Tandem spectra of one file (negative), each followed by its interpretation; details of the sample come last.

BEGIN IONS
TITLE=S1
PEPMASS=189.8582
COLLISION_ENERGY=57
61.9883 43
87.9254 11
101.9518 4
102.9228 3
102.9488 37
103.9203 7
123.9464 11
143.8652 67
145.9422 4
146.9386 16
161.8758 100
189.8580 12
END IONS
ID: Likely inorganic or metal-containing ion. Elutes at 154 s.

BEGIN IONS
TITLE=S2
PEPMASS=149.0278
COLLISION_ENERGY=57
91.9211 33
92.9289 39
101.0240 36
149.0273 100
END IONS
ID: Losses from the precursor: CH4S to 101.0240. Best ion formula, uncertain: C5H9O3S-. A better scan would help confirm this. Elutes at 155 s.

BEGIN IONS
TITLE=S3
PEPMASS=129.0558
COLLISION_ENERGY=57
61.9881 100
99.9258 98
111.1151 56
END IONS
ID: Best ion formula, uncertain: C6H9O3-. Much of the strong signal is not assigned to this ion. Elutes at 154 s.

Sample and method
Study organism: Eggerthella lenta
Instrument: Thermo Q Exactive HF hybrid Orbitrap
Run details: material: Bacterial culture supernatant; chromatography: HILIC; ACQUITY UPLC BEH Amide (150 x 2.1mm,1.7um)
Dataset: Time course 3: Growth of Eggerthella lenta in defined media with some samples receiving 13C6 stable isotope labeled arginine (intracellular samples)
